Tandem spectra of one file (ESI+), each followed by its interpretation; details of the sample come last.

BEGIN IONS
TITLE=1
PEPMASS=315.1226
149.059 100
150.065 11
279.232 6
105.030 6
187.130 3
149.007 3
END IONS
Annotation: Likely Diethylene glycol dibenzoate, O=C(OCCOCCOC(=O)c1ccccc1)c1ccccc1 (C18H18O5, [M+H]+). A better scan would help confirm this. (p = 0.87). Eluted at 6.2 min.
Candidates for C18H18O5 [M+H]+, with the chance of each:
  Diethylene glycol dibenzoate, O=C(OCCOCCOC(=O)c1ccccc1)c1ccccc1, p=87%
  not listed, p=13%
Peak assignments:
  149.059: C9H9O2+ (piece *CCOC(=O)c1ccccc1)

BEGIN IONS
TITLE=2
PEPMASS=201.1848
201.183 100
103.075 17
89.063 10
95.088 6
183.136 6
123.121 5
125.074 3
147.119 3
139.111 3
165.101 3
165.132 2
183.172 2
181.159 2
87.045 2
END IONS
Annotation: Ion C12H25O2+, likely [M+H]+ of C12H24O2; structure open. Eluted at 6.2 min.

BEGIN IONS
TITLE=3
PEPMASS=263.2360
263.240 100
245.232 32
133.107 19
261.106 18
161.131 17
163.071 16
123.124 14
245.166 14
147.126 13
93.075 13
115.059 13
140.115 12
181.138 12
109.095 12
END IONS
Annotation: The ion is C18H31O+. A better scan would help confirm this. Much of the strong signal is not assigned to this ion. Eluted at 6.3 min.

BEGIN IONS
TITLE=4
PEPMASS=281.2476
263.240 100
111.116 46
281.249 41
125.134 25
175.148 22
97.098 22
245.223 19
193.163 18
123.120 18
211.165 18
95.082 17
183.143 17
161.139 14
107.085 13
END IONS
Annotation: The ion is C18H33O2+. Eluted at 6.3 min.

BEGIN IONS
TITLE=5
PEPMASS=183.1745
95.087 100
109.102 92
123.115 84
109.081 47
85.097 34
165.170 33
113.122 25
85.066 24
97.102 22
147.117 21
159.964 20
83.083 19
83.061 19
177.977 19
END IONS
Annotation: Ion C12H23O+, likely [M+H]+ of C12H22O; structure open. (p = 0.79). Eluted at 6.3 min.
Candidates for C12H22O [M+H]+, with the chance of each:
  CC1CCC2C(CO)CCCCC12 (in silico), p=4%
  5-tert-butyl-2-methyl-5-propyl-2H-furan, CCCC1(C(C)(C)C)C=CC(C)O1, p=4%
  [1-methyl-2-(5-methylhex-4-en-2-yl)cyclopropyl]methanol, CC(C)=CCC(C)C1CC1(C)CO, p=3%
  not listed, p=89%
Peak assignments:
  123.115: C9H15+ loss of C3H8O
  109.102: C8H13+ loss of C4H10O
  97.102: C7H13+ loss of C5H10O
  95.087: C7H11+ loss of C5H12O
  85.066: C5H9O+ loss of C7H14

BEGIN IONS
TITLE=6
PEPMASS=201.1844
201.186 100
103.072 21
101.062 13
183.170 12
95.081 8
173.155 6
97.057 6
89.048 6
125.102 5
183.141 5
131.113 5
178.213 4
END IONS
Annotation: Tentative composition C12H25O2+. Eluted at 6.3 min.

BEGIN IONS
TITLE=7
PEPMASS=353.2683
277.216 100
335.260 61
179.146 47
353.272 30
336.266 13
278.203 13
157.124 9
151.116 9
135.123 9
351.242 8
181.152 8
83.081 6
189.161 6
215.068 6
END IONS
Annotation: Tentative composition C21H37O4+. (p = 0.87). Eluted at 6.3 min.
Peak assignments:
  353.272: precursor
  335.260: C21H35O3+ loss of H2O
  277.216: C18H29O2+ loss of C3H8O2

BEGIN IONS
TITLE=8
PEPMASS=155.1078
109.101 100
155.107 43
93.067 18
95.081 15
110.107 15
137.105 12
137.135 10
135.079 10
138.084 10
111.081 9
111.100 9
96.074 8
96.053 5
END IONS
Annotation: The ion is C9H15O2+. A better scan would help confirm this. (p = 0.93). Eluted at 6.3 min.
Peak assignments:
  155.107: precursor
  111.081: C7H11O+ loss of C2H4O
  109.101: C8H13+ loss of CH2O2

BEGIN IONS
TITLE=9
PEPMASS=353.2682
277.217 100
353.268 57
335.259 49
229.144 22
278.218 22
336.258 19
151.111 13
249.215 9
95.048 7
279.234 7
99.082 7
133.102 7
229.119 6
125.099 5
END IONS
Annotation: Tentative composition C21H37O4+. (p = 0.85). Eluted at 6.3 min.
Peak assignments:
  353.268: precursor
  335.259: C21H35O3+ loss of H2O
  279.234: C18H31O2+ loss of C3H6O2
  277.217: C18H29O2+ loss of C3H8O2
  229.144: C12H21O4+
  151.111: C10H15O+
  133.102: C10H13+
  99.082: C6H11O+
  95.048: C6H7O+

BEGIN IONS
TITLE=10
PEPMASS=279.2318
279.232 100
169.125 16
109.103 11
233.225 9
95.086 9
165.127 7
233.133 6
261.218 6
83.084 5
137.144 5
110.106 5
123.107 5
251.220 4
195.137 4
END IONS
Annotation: Tentative composition C18H31O2+. Eluted at 6.5 min.

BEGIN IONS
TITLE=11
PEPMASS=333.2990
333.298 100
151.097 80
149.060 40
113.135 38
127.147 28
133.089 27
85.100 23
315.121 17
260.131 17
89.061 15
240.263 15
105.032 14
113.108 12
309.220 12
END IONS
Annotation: Ion C19H41O4+, likely [M+H]+ of C19H40O4; structure open. Eluted at 6.6 min.

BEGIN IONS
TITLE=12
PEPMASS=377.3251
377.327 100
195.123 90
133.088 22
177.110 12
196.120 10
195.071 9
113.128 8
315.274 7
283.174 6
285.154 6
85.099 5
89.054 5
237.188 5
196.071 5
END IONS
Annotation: Ion C21H45O5+, likely [M+H]+ of C21H44O5; structure open. (p = 0.87). Eluted at 6.7 min.
Candidates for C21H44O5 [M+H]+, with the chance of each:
  2-[2-[2-(2-tridecoxyethoxy)ethoxy]ethoxy]ethanol, CCCCCCCCCCCCCOCCOCCOCCOCCO, p=38%
  2-[2-[2-(2-tridecan-5-yloxyethoxy)ethoxy]ethoxy]ethanol, CCCCCCCCC(CCCC)OCCOCCOCCOCCO, p=4%
  2-[2-[2-(2-tridecan-6-yloxyethoxy)ethoxy]ethoxy]ethanol, CCCCCCCC(CCCCC)OCCOCCOCCOCCO, p=4%
  2-[2-[2-(2-tridecan-7-yloxyethoxy)ethoxy]ethoxy]ethanol, CCCCCCC(CCCCCC)OCCOCCOCCOCCO, p=3%
  not listed, p=51%
Peak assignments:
  377.327: precursor
  195.123: C8H19O5+

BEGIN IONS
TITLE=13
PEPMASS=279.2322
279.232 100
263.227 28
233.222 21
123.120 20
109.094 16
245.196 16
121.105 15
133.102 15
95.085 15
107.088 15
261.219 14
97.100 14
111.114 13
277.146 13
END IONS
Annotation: Tentative composition C18H31O2+. Much of the strong signal is not assigned to this ion. Eluted at 6.7 min.

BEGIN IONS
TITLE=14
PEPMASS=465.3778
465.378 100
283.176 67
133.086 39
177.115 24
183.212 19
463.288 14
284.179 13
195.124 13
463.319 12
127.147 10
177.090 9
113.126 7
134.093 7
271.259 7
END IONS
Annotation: Tentative composition C25H53O7+. (p = 0.80). Eluted at 6.7 min.
Candidates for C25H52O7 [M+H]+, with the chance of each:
  CCCCCCCCCCCCCOCCOCCOCCOCCOCCOCCO, p=19%
  CCCCCCCCC(CCCC)OCCOCCOCCOCCOCCOCCO, p=8%
  CCCCCCCC(CCCCC)OCCOCCOCCOCCOCCOCCO, p=7%
  CCCCCCCOCCOCCOCCOCCOCCOCCOCCCCCC, p=6%
  CCCCCCCCOCCOCCOCCOCCOCCOCCOCCCCC, p=5%
  not listed, p=55%
Peak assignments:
  465.378: precursor
  283.176: C12H27O7+
  195.124: C8H19O5+
  183.212: C13H27+
  177.090: C11H13O2+
  127.147: C9H19+

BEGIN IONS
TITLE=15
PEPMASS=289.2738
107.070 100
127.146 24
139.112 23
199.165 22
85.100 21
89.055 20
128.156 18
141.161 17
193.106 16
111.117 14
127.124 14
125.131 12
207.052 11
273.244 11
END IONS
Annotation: Small ions: 107.070 C4H11O3+, 85.100 C6H13+. Candidate ion formulas, none certain: C17H37O3+ (score 0.31, explains 52%). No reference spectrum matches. Eluted at 6.7 min.

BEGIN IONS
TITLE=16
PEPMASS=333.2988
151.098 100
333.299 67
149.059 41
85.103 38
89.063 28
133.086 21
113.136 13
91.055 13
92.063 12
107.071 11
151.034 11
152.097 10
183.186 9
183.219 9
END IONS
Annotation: Ion C19H41O4+, likely [M+H]+ of C19H40O4; structure open. Class: Organooxygen compounds. (p = 0.82). Eluted at 6.7 min.
Candidates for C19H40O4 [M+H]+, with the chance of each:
  2-[2-(2-tridecoxyethoxy)ethoxy]ethanol, CCCCCCCCCCCCCOCCOCCOCCO, p=38%
  2-[2-(2-tridecan-5-yloxyethoxy)ethoxy]ethanol, CCCCCCCCC(CCCC)OCCOCCOCCO, p=4%
  2-[2-(2-tridecan-6-yloxyethoxy)ethoxy]ethanol, CCCCCCCC(CCCCC)OCCOCCOCCO, p=4%
  2-[2-[2-(2-pentyloctoxy)ethoxy]ethoxy]ethanol, CCCCCCC(CCCCC)COCCOCCOCCO, p=3%
  1-[2-[2-(2-hexoxyethoxy)ethoxy]ethoxy]heptane, CCCCCCCOCCOCCOCCOCCCCCC, p=3%
  not listed, p=48%
Peak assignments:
  333.299: precursor
  151.098: C6H15O4+
  107.071: C4H11O3+
  91.055: C7H7+

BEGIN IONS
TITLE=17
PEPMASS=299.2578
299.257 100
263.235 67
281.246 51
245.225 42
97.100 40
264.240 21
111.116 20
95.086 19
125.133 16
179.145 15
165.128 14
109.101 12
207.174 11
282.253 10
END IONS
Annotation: The ion is C18H35O3+. (p = 1.00). Eluted at 6.7 min.
Peak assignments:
  299.257: precursor
  281.246: C18H33O2+ loss of H2O
  263.235: C18H31O+ loss of 2 H2O
  245.225: C18H29+ loss of 3 H2O
  125.133: C9H17+
  111.116: C8H15+
  109.101: C8H13+
  97.100: C7H13+
  95.086: C7H11+

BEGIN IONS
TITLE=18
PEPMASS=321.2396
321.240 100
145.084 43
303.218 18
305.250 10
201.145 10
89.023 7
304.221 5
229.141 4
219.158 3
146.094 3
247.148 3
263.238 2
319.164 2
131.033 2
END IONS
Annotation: Tentative composition C18H34NaO3+. This ion alone may not settle the call. Eluted at 6.7 min.

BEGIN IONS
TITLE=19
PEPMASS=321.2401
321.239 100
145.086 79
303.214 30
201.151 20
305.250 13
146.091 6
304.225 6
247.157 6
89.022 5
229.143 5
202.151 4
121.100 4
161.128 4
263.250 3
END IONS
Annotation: Tentative composition C18H34NaO3+. This ion alone may not settle the call. (p = 0.77). Eluted at 6.7 min.
Peak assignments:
  321.239: precursor
  145.086: C7H13O3+
  89.022: C3H5O3+

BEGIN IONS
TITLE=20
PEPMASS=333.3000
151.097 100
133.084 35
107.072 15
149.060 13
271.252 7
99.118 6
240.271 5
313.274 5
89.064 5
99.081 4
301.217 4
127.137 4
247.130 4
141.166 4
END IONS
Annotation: Ion C19H41O4+, likely [M+H]+ of C19H40O4; structure open. A better scan would help confirm this. (p = 0.87). Eluted at 6.8 min.
Candidates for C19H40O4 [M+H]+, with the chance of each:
  2-[2-(2-tridecoxyethoxy)ethoxy]ethanol, CCCCCCCCCCCCCOCCOCCOCCO, p=35%
  2-[2-[2-(2-pentyloctoxy)ethoxy]ethoxy]ethanol, CCCCCCC(CCCCC)COCCOCCOCCO, p=4%
  not listed, p=61%
Peak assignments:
  151.097: C6H15O4+
  99.118: C7H15+
  99.081: C6H11O+

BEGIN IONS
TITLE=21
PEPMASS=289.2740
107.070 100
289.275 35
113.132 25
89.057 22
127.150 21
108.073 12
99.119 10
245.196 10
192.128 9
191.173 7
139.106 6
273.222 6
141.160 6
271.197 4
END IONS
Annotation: Ion C17H37O3+, likely [M+H]+ of C17H36O3; structure open. A better scan would help confirm this. (p = 0.89). Eluted at 6.8 min.
Candidates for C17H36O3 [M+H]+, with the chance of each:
  2-(2-tridecoxyethoxy)ethanol, CCCCCCCCCCCCCOCCOCCO, p=10%
  not listed, p=90%
Peak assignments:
  289.275: precursor
  113.132: C8H17+
  107.070: C4H11O3+

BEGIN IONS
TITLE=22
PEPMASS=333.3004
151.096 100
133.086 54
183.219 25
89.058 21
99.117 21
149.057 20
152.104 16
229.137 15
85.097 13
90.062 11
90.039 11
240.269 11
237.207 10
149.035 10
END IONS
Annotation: Ion C19H41O4+, likely [M+H]+ of C19H40O4; structure open. A better scan would help confirm this. (p = 0.87). Eluted at 6.8 min.
Candidates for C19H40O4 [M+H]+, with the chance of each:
  2-[2-(2-tridecoxyethoxy)ethoxy]ethanol, CCCCCCCCCCCCCOCCOCCOCCO, p=35%
  2-[2-[2-(2-pentyloctoxy)ethoxy]ethoxy]ethanol, CCCCCCC(CCCCC)COCCOCCOCCO, p=4%
  not listed, p=61%
Peak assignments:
  151.096: C6H15O4+
  99.117: C7H15+

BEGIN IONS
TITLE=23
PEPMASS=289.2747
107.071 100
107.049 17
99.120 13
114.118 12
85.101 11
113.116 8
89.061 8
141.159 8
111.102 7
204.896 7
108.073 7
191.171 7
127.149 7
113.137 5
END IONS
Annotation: Ion C17H37O3+, likely [M+H]+ of C17H36O3; structure open. A better scan would help confirm this. (p = 0.89). Eluted at 6.8 min.
Candidates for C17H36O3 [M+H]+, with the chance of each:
  2-(2-tridecoxyethoxy)ethanol, CCCCCCCCCCCCCOCCOCCO, p=10%
  not listed, p=90%
Peak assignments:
  127.149: C9H19+
  107.071: C4H11O3+
  85.101: C6H13+

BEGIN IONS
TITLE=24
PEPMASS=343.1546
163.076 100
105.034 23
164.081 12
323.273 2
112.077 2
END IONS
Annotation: Tentatively Di(propylene glycol) dibenzoate, CC(COCC(C)OC(=O)c1ccccc1)OC(=O)c1ccccc1 (C20H22O5, [M+H]+). Class: Benzene and substituted derivatives. (p = 0.60). Eluted at 6.8 min.
Candidates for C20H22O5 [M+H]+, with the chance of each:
  Di(propylene glycol) dibenzoate, CC(COCC(C)OC(=O)c1ccccc1)OC(=O)c1ccccc1, p=60%
  2-(2-benzoyloxypropoxy)propyl benzoate, CC(COC(=O)c1ccccc1)OCC(C)OC(=O)c1ccccc1, p=11%
  3-(3-benzoyloxypropoxy)propyl benzoate, O=C(OCCCOCCCOC(=O)c1ccccc1)c1ccccc1, p=10%
  2-(1-benzoyloxypropan-2-yloxy)propyl benzoate, CC(COC(=O)c1ccccc1)OC(C)COC(=O)c1ccccc1, p=9%
  not listed, p=10%
Peak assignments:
  163.076: C10H11O2+
  105.034: C7H5O+

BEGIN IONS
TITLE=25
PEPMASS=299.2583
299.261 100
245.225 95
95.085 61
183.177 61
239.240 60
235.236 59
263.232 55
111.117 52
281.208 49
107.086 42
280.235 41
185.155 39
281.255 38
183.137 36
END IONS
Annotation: Tentative composition C18H35O3+. Much of the strong signal is not assigned to this ion. Eluted at 6.8 min.

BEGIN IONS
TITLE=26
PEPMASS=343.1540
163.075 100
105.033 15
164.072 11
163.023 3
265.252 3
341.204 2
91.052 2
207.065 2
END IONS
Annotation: Tentatively Di(propylene glycol) dibenzoate, CC(COCC(C)OC(=O)c1ccccc1)OC(=O)c1ccccc1 (C20H22O5, [M+H]+). A better scan would help confirm this. (p = 0.57). Eluted at 6.8 min.
Candidates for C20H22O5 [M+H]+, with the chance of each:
  Di(propylene glycol) dibenzoate, CC(COCC(C)OC(=O)c1ccccc1)OC(=O)c1ccccc1, p=57%
  2-(2-benzoyloxypropoxy)propyl benzoate, CC(COC(=O)c1ccccc1)OCC(C)OC(=O)c1ccccc1, p=10%
  3-(3-benzoyloxypropoxy)propyl benzoate, O=C(OCCCOCCCOC(=O)c1ccccc1)c1ccccc1, p=9%
  2-(1-benzoyloxypropan-2-yloxy)propyl benzoate, CC(COC(=O)c1ccccc1)OC(C)COC(=O)c1ccccc1, p=8%
  not listed, p=16%
Peak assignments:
  163.075: C10H11O2+
  105.033: C7H5O+

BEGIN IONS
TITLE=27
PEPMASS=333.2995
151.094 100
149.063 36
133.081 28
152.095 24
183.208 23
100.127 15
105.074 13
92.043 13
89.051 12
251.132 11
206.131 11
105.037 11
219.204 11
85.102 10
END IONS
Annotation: Tentative composition C19H41O4+. A better scan would help confirm this. Much of the strong signal is not assigned to this ion. Eluted at 6.8 min.

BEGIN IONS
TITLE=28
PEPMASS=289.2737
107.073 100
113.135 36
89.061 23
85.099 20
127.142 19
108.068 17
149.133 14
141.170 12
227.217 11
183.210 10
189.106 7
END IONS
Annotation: The ion is C17H37O3+. A better scan would help confirm this. Much of the strong signal is not assigned to this ion. Eluted at 6.8 min.

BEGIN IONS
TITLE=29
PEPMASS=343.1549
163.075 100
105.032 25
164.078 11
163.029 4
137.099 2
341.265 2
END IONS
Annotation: [M+H]+ of C20H22O5; probably Di(propylene glycol) dibenzoate, CC(COCC(C)OC(=O)c1ccccc1)OC(=O)c1ccccc1 or a near isomer. Class: Benzene and substituted derivatives. A better scan would help confirm this. (p = 0.79). Eluted at 6.9 min.
Candidates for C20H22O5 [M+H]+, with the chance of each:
  Di(propylene glycol) dibenzoate, CC(COCC(C)OC(=O)c1ccccc1)OC(=O)c1ccccc1, p=39%
  2-(2-benzoyloxypropoxy)propyl benzoate, CC(COC(=O)c1ccccc1)OCC(C)OC(=O)c1ccccc1, p=9%
  3-(3-benzoyloxypropoxy)propyl benzoate, O=C(OCCCOCCCOC(=O)c1ccccc1)c1ccccc1, p=8%
  2-(1-benzoyloxypropan-2-yloxy)propyl benzoate, CC(COC(=O)c1ccccc1)OC(C)COC(=O)c1ccccc1, p=7%
  not listed, p=37%
Peak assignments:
  163.075: C10H11O2+
  105.032: C7H5O+

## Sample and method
Species: Homo sapiens
Acquired on: maXis
Method: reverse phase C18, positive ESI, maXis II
Extract: 80% methanol
Clinical group: deceased
Treatment: decomposition of donor body outdoors
Material: skin swab
Study: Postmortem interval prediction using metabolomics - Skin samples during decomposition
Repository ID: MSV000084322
